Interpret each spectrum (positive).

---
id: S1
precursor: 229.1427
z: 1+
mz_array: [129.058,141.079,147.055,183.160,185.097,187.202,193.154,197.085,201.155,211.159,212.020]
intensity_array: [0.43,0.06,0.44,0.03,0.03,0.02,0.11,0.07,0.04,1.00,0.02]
Ion formula C12H21O4+; adduct and structure open. A better scan would help confirm this. Some main peaks are unassigned, so the spectrum may be mixed. Elutes at 10.3 min.

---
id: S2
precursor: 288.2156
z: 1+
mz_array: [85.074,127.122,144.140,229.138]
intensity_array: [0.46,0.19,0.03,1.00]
Best ion formula, uncertain: C15H30NO4+. Some main peaks are unassigned, so the spectrum may be mixed. Elutes at 10.3 min.

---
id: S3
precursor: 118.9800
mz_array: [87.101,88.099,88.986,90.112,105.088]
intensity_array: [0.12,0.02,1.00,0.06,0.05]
Likely inorganic or metal-containing ion. A better scan would help confirm this. Confidence 0.78. Elutes at 10.4 min.

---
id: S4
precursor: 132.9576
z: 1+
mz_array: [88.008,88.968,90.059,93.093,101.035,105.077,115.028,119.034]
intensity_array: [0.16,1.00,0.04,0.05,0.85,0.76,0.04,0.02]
Likely inorganic or metal-containing ion. A better scan would help confirm this. Confidence 0.68. Elutes at 10.4 min.

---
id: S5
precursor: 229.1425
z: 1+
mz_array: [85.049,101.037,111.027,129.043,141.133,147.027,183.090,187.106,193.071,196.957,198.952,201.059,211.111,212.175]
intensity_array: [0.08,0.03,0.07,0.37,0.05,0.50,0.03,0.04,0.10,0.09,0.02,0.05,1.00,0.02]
Ion formula C12H21O4+; adduct and structure open. A better scan would help confirm this. Some main peaks are unassigned, so the spectrum may be mixed. Elutes at 10.4 min.

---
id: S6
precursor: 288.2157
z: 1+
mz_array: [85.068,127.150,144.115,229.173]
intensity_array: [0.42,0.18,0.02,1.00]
Best ion formula, uncertain: C15H30NO4+. A better scan would help confirm this. Some main peaks are unassigned, so the spectrum may be mixed. Elutes at 10.4 min.

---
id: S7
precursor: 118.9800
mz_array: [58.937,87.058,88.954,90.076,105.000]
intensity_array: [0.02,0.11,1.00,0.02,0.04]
Likely inorganic or metal-containing ion. A better scan would help confirm this. Confidence 0.78. Elutes at 10.4 min.

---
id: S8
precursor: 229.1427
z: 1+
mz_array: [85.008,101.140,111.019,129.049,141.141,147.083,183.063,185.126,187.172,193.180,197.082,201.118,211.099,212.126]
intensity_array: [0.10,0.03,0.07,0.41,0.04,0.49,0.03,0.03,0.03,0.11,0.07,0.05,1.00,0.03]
Best ion formula, uncertain: C12H21O4+. A better scan would help confirm this. Some main peaks are unassigned, so the spectrum may be mixed. Elutes at 10.4 min.

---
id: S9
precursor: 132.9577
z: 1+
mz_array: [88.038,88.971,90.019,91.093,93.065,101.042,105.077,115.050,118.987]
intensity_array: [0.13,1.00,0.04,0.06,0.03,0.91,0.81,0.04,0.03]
Likely inorganic or metal-containing ion. A better scan would help confirm this. Confidence 0.68. Elutes at 10.4 min.

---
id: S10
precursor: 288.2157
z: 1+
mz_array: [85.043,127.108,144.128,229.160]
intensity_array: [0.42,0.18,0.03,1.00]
Best ion formula, uncertain: C15H30NO4+. A better scan would help confirm this. Some main peaks are unassigned, so the spectrum may be mixed. Elutes at 10.4 min.

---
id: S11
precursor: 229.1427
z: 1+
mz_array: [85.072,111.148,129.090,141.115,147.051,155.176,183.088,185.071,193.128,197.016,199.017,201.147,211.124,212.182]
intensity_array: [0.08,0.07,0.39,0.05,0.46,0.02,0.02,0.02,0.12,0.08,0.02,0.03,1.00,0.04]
Best ion formula, uncertain: C12H21O4+. A better scan would help confirm this. Some main peaks are unassigned, so the spectrum may be mixed. Elutes at 10.4 min.

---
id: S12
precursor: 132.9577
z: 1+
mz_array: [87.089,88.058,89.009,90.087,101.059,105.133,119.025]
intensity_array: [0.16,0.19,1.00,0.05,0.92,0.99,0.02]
Likely inorganic or metal-containing ion. A better scan would help confirm this. Confidence 0.67. Elutes at 10.4 min.

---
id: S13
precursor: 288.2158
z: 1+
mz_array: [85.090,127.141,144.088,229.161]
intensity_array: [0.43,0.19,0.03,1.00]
Best ion formula, uncertain: C15H30NO4+. A better scan would help confirm this. Some main peaks are unassigned, so the spectrum may be mixed. Elutes at 10.4 min.

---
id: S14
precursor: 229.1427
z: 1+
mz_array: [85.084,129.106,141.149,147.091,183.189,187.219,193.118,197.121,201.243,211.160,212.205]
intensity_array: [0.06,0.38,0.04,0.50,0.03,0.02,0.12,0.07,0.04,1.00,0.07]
Best ion formula, uncertain: C12H21O4+. A better scan would help confirm this. Some main peaks are unassigned, so the spectrum may be mixed. Elutes at 10.4 min.

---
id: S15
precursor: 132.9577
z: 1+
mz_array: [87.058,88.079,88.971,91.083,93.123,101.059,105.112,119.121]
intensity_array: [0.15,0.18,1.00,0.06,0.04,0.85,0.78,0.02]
Likely inorganic or metal-containing ion. A better scan would help confirm this. Confidence 0.73. Elutes at 10.4 min.

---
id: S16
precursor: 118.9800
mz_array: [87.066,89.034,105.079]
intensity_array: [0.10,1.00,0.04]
Likely inorganic or metal-containing ion. A better scan would help confirm this. Confidence 0.78. Elutes at 10.4 min.

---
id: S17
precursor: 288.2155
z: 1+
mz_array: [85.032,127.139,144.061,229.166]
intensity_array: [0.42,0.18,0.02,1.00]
Best ion formula, uncertain: C15H30NO4+. A better scan would help confirm this. Confidence 0.76. Elutes at 10.4 min.

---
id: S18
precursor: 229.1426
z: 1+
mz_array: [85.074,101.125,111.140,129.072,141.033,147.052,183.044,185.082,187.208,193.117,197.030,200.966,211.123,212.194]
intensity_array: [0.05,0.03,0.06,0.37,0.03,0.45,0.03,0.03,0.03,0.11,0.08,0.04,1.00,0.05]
Ion formula C12H21O4+; adduct and structure open. A better scan would help confirm this. Some main peaks are unassigned, so the spectrum may be mixed. Elutes at 10.4 min.

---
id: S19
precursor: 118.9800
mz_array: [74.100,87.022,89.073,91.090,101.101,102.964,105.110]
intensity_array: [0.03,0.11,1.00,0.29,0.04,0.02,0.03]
Likely inorganic or metal-containing ion. A better scan would help confirm this. Confidence 0.78. Elutes at 10.4 min.

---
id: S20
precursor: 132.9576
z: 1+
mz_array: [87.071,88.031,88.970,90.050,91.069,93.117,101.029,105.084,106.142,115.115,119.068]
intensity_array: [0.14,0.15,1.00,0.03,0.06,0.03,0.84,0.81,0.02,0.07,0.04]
Likely inorganic or metal-containing ion. A better scan would help confirm this. Confidence 0.73. Elutes at 10.4 min.

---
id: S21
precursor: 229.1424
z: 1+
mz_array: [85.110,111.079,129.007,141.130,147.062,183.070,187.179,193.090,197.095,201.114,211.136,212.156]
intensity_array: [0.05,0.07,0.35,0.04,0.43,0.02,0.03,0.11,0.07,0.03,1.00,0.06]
Best ion formula, uncertain: C12H21O4+. A better scan would help confirm this. Some main peaks are unassigned, so the spectrum may be mixed. Elutes at 10.4 min.

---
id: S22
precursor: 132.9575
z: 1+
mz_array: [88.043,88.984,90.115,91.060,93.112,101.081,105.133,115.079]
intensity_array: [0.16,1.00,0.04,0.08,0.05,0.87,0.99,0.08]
Likely inorganic or metal-containing ion. A better scan would help confirm this. Confidence 0.73. Elutes at 10.4 min.

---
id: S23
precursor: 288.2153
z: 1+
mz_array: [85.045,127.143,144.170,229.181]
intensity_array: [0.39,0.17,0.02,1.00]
Best ion formula, uncertain: C15H30NO4+. A better scan would help confirm this. Confidence 0.85. Elutes at 10.5 min.
Assigned peaks: 229.181 C13H25O3+

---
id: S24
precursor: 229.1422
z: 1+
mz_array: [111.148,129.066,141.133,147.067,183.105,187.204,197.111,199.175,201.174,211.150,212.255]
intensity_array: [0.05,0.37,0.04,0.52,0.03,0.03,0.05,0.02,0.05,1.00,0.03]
Best ion formula, uncertain: C12H21O4+. A better scan would help confirm this. Some main peaks are unassigned, so the spectrum may be mixed. Elutes at 10.5 min.

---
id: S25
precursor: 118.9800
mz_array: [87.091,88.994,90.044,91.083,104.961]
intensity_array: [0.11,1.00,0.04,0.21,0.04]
Likely inorganic or metal-containing ion. A better scan would help confirm this. Confidence 0.78. Elutes at 10.5 min.

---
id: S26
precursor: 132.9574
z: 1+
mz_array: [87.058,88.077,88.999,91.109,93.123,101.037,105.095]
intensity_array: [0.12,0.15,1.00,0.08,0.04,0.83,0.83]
Likely inorganic or metal-containing ion. A better scan would help confirm this. Confidence 0.74. Elutes at 10.5 min.

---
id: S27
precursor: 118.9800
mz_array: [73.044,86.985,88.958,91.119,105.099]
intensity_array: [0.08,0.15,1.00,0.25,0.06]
Likely inorganic or metal-containing ion. A better scan would help confirm this. Confidence 0.78. Elutes at 10.5 min.

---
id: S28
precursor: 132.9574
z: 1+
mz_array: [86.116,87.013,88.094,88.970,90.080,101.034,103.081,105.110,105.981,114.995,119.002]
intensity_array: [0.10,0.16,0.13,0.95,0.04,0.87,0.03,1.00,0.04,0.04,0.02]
Likely inorganic or metal-containing ion. A better scan would help confirm this. Confidence 0.74. Elutes at 10.5 min.

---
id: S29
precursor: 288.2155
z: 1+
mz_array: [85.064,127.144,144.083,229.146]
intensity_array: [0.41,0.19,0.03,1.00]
Best ion formula, uncertain: C15H30NO4+. A better scan would help confirm this. Confidence 0.81. Elutes at 10.5 min.
Assigned peaks: 229.146 C12H21O4+ | 85.064 C5H9O+

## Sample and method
Sample origin: Homo sapiens
MS platform: LTQ Orbitrap Velos (Thermo Scientific)
This injection: material: maternal plasma
Title: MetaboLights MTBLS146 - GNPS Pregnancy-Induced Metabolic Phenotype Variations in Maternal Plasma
Keywords: Homo sapiens
